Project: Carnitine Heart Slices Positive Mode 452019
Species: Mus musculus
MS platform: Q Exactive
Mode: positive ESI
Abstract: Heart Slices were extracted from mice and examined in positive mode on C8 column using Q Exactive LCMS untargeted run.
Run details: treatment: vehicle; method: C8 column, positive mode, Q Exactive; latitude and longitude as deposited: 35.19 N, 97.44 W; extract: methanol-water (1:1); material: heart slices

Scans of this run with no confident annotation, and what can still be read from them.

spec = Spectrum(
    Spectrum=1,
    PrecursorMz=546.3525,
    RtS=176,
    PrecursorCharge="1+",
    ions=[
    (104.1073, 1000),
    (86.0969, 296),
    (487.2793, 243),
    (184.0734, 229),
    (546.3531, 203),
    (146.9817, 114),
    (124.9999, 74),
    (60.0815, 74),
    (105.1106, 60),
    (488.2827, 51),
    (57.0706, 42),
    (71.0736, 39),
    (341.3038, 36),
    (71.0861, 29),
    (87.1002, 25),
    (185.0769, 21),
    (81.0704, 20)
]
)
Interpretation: C26H54NNaO7P+; most likely C26H54NO7P as [M+Na]+. No structure assigned.
Peak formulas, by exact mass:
  546.3531 precursor
  487.2793 C23H45NaO7P+ (C3H9N lost)
  146.9817 C2H5NaO4P+
  104.1073 C5H14NO+
  86.0969 C5H12N+
  60.0815 C3H10N+
  57.0706 C4H9+

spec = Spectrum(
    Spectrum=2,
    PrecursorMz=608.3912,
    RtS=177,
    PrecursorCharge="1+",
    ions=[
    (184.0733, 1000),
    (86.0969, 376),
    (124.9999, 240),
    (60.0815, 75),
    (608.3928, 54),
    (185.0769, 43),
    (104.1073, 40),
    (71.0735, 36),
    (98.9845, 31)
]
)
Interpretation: Tentatively the lipid PC 22:1;O (C30H58NO9P, [M+H]+).
Peak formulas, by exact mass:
  608.3928 precursor
  184.0733 C5H15NO4P+
  124.9999 C2H6O4P+
  104.1073 C5H14NO+
  86.0969 C5H12N+
  60.0815 C3H10N+

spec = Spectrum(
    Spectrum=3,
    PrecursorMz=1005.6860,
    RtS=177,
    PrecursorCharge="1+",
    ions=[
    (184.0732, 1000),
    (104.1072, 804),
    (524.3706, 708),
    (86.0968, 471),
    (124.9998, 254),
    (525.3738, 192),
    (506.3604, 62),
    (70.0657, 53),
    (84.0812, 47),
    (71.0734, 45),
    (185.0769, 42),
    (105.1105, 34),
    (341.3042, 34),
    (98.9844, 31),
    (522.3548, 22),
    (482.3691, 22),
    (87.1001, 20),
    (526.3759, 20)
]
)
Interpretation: Low-mass fragments fit 104.1072 C5H14NO+, 86.0968 C5H12N+, 70.0657 C4H8N+. Possible markers: 104.1072 (choline). Formula: undetermined. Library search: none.

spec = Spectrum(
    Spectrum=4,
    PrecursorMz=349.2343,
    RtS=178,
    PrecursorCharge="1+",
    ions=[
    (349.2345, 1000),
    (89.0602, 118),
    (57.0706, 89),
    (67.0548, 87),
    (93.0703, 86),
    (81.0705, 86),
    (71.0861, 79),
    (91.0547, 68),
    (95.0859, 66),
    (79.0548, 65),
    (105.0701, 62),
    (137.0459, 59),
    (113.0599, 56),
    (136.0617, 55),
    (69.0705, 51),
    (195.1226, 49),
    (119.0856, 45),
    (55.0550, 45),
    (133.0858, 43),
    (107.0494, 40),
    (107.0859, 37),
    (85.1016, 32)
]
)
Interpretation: Low-mass fragments fit 119.0856 C9H11+, 107.0859 C8H11+, 107.0494 C7H7O+, 105.0701 C8H9+, 95.0859 C7H11+, 93.0703 C7H9+, 91.0547 C7H7+, 89.0602 C4H9O2+, 85.1016 C6H13+, 81.0705 C6H9+, 79.0548 C6H7+, 71.0861 C5H11+, 69.0705 C5H9+, 67.0548 C5H7+, 57.0706 C4H9+, 55.0550 C4H7+. Possible markers: 91.0547 (benzyl or tropylium), 89.0602 (polyethylene glycol unit). Formula: undetermined. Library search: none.

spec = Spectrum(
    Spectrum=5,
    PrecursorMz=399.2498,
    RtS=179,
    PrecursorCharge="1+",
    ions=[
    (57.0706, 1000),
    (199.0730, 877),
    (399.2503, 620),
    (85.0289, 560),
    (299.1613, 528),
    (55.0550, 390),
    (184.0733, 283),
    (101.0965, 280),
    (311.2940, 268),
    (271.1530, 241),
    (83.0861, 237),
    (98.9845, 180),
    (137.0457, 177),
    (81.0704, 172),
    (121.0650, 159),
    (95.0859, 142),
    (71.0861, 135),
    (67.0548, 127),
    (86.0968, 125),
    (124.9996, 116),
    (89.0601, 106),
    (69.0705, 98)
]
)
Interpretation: Low-mass fragments fit 121.0650 C8H9O+, 101.0965 C6H13O+, 95.0859 C7H11+, 89.0601 C4H9O2+, 86.0968 C5H12N+, 85.0289 C4H5O2+, 83.0861 C6H11+, 81.0704 C6H9+, 71.0861 C5H11+, 69.0705 C5H9+, 67.0548 C5H7+, 57.0706 C4H9+, 55.0550 C4H7+. Formula: undetermined. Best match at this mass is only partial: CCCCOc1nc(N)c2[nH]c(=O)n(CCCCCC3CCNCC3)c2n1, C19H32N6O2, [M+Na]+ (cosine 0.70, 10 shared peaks).

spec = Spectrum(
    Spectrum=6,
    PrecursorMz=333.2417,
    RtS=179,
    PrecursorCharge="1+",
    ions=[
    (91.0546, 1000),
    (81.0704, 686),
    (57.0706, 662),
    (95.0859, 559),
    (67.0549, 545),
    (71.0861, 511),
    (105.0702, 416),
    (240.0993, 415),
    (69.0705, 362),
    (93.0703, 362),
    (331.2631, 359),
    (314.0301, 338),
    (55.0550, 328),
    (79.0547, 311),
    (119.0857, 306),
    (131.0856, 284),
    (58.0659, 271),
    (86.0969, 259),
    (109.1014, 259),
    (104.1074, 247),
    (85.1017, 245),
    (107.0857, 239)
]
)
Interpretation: Low-mass fragments fit 131.0856 C10H11+, 119.0857 C9H11+, 109.1014 C8H13+, 107.0857 C8H11+, 105.0702 C8H9+, 104.1074 C5H14NO+, 95.0859 C7H11+, 93.0703 C7H9+, 91.0546 C7H7+, 86.0969 C5H12N+, 85.1017 C6H13+, 81.0704 C6H9+, 79.0547 C6H7+, 71.0861 C5H11+, 69.0705 C5H9+, 67.0549 C5H7+, 58.0659 C3H8N+, 57.0706 C4H9+, 55.0550 C4H7+. Possible markers: 104.1074 (choline), 91.0546 (benzyl or tropylium). Formula: undetermined. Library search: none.

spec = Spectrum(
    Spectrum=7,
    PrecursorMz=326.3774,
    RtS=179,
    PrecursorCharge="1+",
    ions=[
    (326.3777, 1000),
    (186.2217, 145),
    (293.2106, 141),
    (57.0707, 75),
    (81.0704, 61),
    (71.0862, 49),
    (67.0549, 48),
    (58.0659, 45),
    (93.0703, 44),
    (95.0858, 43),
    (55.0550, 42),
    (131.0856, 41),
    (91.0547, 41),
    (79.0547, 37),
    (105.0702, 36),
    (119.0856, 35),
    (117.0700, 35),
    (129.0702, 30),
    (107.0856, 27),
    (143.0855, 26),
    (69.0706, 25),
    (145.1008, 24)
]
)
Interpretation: The ion is C22H48N+. A better scan would help confirm this.

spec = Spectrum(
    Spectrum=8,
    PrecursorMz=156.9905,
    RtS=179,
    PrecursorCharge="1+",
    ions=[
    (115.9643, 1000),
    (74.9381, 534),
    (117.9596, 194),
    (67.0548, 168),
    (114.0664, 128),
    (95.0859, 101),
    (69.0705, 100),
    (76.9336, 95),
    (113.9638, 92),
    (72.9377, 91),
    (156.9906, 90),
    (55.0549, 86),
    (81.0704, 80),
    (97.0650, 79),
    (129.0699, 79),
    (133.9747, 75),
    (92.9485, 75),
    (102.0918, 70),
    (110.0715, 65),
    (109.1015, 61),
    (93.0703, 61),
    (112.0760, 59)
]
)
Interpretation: Reads as inorganic or metal-containing ion. A better scan would help confirm this.

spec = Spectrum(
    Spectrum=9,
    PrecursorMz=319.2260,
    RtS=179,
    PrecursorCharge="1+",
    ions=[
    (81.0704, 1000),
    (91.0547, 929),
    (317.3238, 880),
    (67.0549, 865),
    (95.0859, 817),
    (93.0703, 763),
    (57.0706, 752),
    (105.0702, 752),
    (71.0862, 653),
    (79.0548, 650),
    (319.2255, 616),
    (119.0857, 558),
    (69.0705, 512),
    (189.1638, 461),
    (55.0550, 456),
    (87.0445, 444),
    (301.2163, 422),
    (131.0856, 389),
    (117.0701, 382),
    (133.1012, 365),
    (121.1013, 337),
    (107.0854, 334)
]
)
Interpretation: Precursor loses H2O to 301.2163. Low-mass fragments fit 133.1012 C10H13+, 131.0856 C10H11+, 121.1013 C9H13+, 119.0857 C9H11+, 117.0701 C9H9+, 107.0854 C8H11+, 105.0702 C8H9+, 95.0859 C7H11+, 93.0703 C7H9+, 91.0547 C7H7+, 87.0445 C4H7O2+, 81.0704 C6H9+, 79.0548 C6H7+, 71.0862 C5H11+, 69.0705 C5H9+, 67.0549 C5H7+, 57.0706 C4H9+, 55.0550 C4H7+. Possible markers: 91.0547 (benzyl or tropylium). Formula: undetermined. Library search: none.

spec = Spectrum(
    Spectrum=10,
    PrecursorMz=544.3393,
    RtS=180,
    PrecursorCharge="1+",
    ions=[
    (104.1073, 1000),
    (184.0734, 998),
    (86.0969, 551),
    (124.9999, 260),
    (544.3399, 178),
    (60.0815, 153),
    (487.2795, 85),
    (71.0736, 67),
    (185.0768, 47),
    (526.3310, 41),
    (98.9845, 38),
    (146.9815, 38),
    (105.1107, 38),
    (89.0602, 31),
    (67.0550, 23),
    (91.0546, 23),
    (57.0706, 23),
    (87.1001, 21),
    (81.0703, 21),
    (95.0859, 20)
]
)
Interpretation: Tentatively the lipid LPC 20:4 (C28H50NO7P, [M+H]+).
Peak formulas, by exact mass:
  544.3399 precursor
  526.3310 C28H49NO6P+ (H2O lost)
  184.0734 C5H15NO4P+
  124.9999 C2H6O4P+
  104.1073 C5H14NO+
  86.0969 C5H12N+
  60.0815 C3H10N+

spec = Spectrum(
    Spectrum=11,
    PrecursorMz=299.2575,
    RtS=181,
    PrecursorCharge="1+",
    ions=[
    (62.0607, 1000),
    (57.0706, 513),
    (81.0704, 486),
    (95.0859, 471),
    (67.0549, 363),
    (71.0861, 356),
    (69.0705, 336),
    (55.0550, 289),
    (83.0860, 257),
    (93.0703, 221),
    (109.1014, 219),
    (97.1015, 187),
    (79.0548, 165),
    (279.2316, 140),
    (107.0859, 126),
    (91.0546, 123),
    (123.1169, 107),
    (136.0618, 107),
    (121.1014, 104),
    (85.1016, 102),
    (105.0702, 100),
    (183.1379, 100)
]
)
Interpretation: The ion is C18H35O3+.
Candidates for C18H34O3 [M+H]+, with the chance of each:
  10-Oxooctadecanoic acid, CCCCCCCCC(=O)CCCCCCCCC(=O)O 0.12
  FA 18:1+1O, CCCCCCCCC1OC1CCCCCCCC(=O)O 0.07
  none of these 0.81
Peak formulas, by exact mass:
  183.1379 C11H19O2+
  123.1169 C9H15+
  121.1014 C9H13+
  109.1014 C8H13+
  107.0859 C8H11+
  105.0702 C8H9+
  97.1015 C7H13+
  95.0859 C7H11+
  93.0703 C7H9+
  91.0546 C7H7+
  85.1016 C6H13+
  83.0860 C6H11+
  81.0704 C6H9+
  79.0548 C6H7+
  71.0861 C5H11+
  69.0705 C5H9+
  67.0549 C5H7+
  57.0706 C4H9+
  55.0550 C4H7+

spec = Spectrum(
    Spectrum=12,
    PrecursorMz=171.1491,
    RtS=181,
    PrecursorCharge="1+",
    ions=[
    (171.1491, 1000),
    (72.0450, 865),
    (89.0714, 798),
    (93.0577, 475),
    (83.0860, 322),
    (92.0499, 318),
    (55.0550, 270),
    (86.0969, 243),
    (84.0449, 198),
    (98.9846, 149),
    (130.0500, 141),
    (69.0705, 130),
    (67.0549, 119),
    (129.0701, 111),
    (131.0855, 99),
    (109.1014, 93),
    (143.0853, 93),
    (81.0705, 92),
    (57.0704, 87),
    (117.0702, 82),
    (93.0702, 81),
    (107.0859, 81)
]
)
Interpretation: C9H19N2O+; most likely C9H18N2O as [M+H]+. No structure assigned.
Candidates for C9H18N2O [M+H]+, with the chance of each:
  3-Cyclohexyl-1,1-dimethylurea, CN(C)C(=O)NC1CCCCC1 0.34
  none of these 0.66
Peak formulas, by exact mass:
  171.1491 precursor
  109.1014 C8H13+ (CH6N2O lost)
  107.0859 C8H11+ (CH8N2O lost)
  93.0702 C7H9+ (C2H10N2O lost)
  93.0577 C6H7N+•
  92.0499 C6H6N+ (C3H13NO lost)
  89.0714 C3H9N2O+ (C6H10 lost)
  86.0969 C5H12N+ (C4H7NO lost)
  84.0449 C4H6NO+ (C5H13N lost)
  83.0860 C6H11+ (C3H8N2O lost)
  81.0705 C6H9+ (C3H10N2O lost)
  72.0450 C3H6NO+ (C6H13N lost)
  69.0705 C5H9+
  67.0549 C5H7+
  57.0704 C4H9+
  55.0550 C4H7+

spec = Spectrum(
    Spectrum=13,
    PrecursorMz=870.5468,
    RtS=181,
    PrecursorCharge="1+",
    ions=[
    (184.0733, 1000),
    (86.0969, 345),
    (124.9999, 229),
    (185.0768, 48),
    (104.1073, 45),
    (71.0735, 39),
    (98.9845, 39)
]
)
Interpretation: Best ion formula, uncertain: C46H81NO12P+.
Candidates, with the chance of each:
  CCCCCC(O)C=CC1C(=O)CC(O)C1CCCCCCC(=O)OC(COC(=O)CCCCCCCCc1oc(CCC)c(C)c1C)COP(=O)(O)OCC[N+](C)(C)C as [M+H]+ 0.15
  CCCCCC(O)C=CC1C(=O)CC(O)C1CCCCCCC(=O)OCC(COP(=O)(O)OCC[N+](C)(C)C)OC(=O)CCCCCCCCc1oc(CCC)c(C)c1C as [M+H]+ 0.08
  CCC=CCC(C=CC1C2CC(OO2)C1CC=CCCCC(=O)OC(COC(=O)CCCCCCCC=CCCCCCCCC)COP(=O)([O-])OCC[N+](C)(C)C)OO as [M+H]+ 0.03
  none of these 0.74
Peak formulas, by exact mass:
  184.0733 C5H15NO4P+
  124.9999 C2H6O4P+
  104.1073 C5H14NO+
  86.0969 C5H12N+

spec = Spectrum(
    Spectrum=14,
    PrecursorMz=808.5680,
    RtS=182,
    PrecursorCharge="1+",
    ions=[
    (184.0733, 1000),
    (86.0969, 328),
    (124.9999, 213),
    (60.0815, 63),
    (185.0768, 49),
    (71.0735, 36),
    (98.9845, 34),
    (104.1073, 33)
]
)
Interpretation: [M+H]+ of C42H82NO11P; a weak lead is CCCCCCCCCCCCCCCC(=O)OCC(COP(=O)([O-])OCC[N+](C)(C)C)OC(=O)CCCCCCCC1OOC(CCCCCCCC)O1 or something close to it. Likely class: Glycerophospholipids.
Candidates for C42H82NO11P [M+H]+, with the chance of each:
  CCCCCCCCCCCCCCCC(=O)OCC(COP(=O)([O-])OCC[N+](C)(C)C)OC(=O)CCCCCCCC1OOC(CCCCCCCC)O1 0.33
  none of these 0.67
Peak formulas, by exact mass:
  184.0733 C5H15NO4P+
  124.9999 C2H6O4P+
  86.0969 C5H12N+
  60.0815 C3H10N+

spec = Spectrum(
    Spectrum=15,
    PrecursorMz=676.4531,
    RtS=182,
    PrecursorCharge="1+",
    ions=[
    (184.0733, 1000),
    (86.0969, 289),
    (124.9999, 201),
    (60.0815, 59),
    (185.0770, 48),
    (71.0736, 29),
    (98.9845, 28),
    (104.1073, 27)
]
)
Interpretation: Best ion formula, uncertain: C35H67NO9P+.
Peak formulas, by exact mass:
  184.0733 C5H15NO4P+
  124.9999 C2H6O4P+
  86.0969 C5H12N+
  60.0815 C3H10N+
